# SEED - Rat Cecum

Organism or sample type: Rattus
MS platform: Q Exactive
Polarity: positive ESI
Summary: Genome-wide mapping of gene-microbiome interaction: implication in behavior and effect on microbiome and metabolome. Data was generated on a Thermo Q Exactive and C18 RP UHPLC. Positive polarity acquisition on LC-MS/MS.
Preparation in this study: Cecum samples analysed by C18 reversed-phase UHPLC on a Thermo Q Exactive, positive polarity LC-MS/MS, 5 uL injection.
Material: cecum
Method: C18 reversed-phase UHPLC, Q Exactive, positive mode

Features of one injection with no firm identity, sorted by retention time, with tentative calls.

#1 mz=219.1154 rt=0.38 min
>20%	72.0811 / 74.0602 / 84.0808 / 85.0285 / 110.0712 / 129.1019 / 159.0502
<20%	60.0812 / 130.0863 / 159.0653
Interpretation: Small ions: 130.0863 C6H12NO2+, 129.1019 C6H13N2O+, 85.0285 C4H5O2+, 84.0808 C5H10N+, 74.0602 C3H8NO+, 72.0811 C4H10N+, 60.0812 C3H10N+. No formula scored well. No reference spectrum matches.

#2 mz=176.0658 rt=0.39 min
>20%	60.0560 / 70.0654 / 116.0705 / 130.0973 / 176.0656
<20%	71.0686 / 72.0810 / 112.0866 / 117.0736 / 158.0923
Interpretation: Formula candidates: C5H10N3O4+ (55% of fragment height). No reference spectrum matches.

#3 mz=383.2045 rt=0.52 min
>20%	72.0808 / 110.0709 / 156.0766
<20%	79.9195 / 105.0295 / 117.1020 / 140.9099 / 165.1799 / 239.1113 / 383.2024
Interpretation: Ion formula probably C16H27N6O5+.
Peaks:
72.0808 C4H10N+
105.0295 C2H5N2O3+
110.0709 C5H8N3+
117.1020 C5H13N2O+
156.0766 C6H10N3O2+
383.2024 precursor

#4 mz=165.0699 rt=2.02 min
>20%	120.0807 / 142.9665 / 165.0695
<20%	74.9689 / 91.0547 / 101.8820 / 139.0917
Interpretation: Small ions: 91.0547 C7H7+. No formula scored well. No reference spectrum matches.

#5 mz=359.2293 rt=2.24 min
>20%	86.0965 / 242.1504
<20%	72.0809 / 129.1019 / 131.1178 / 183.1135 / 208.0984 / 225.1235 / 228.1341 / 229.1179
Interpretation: Tentatively Ile-Gln-Val, CCC(C)C(N)C(=O)NC(CCC(N)=O)C(=O)NC(C(=O)O)C(C)C or a related isomer (C16H30N4O5, [M+H]+). Class: Carboxylic acids and derivatives.
Ranked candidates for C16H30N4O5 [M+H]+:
Ile-Gln-Val, CCC(C)C(N)C(=O)NC(CCC(N)=O)C(=O)NC(C(=O)O)C(C)C (0.38)
Leu-Gln-Val, CC(C)CC(N)C(=O)NC(CCC(N)=O)C(=O)NC(C(=O)O)C(C)C (0.11)
none of these (0.51)
Peaks:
72.0809 C4H10N+
86.0965 C5H12N+
129.1019 C6H13N2O+
131.1178 C6H15N2O+
183.1135 C9H15N2O2+ (loss of C7H16N2O3)
225.1235 C11H17N2O3+ (loss of C5H14N2O2)
228.1341 C10H18N3O3+ (loss of C6H13NO2)
229.1179 C10H17N2O4+ (loss of C6H14N2O)
242.1504 C11H20N3O3+ (loss of C5H11NO2)

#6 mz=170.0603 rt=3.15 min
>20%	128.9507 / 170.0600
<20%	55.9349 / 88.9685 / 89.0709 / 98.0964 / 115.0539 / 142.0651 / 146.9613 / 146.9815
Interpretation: Composition C11H8NO+; not identified further.

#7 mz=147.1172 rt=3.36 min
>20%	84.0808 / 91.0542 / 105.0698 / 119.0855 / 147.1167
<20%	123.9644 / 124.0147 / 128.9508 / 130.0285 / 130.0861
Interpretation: Losses from the precursor: C2H4 to 119.0855, C3H6 to 105.0698, C4H8 to 91.0542. Small ions: 119.0855 C9H11+, 105.0698 C8H9+, 91.0542 C7H7+. No formula scored well. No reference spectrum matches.

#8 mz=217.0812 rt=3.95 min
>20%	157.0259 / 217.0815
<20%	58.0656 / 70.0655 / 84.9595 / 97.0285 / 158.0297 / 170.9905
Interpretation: Small ions: 97.0285 C5H5O2+, 70.0655 C4H8N+. No formula scored well. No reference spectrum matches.

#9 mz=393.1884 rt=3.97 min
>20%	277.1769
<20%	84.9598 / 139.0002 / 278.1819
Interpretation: Formula candidates: C19H30NaO7+ (48% of fragment height). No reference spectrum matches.

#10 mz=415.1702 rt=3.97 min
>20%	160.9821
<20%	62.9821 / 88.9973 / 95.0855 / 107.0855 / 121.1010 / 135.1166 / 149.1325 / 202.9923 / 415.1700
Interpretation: Small ions: 149.1325 C11H17+, 135.1166 C10H15+, 121.1010 C9H13+, 107.0855 C8H11+, 95.0855 C7H11+. No formula scored well. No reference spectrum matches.

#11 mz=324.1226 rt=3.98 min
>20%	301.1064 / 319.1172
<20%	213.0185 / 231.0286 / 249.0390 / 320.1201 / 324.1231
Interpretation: Composition C19H18NO4+; not identified further. Another ion of the same compound would help confirm this. Some main peaks are unassigned, so the spectrum may be mixed.

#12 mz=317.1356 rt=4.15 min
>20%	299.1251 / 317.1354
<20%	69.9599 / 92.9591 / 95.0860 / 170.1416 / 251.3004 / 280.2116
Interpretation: Ion formula probably C16H22NaO5+.
Peaks:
95.0860 C7H11+
299.1251 C16H20NaO4+ (loss of H2O)
317.1354 precursor

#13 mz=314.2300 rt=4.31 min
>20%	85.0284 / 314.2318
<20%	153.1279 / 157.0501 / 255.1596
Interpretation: Ion formula probably C15H33NNaO4+. Another ion of the same compound would help confirm this.
Peaks:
85.0284 C4H5O2+
153.1279 C10H17O+ (loss of C5H16NNaO3)
314.2318 precursor

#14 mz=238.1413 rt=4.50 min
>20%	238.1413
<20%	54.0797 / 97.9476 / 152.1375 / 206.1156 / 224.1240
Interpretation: Ion formula probably C11H21NNaO3+.

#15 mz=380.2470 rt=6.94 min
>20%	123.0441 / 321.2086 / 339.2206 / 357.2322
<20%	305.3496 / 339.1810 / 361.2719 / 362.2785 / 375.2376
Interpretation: Small ions: 123.0441 C7H7O2+. Formula candidates: C18H38NO5S+ (48% of fragment height). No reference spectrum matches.
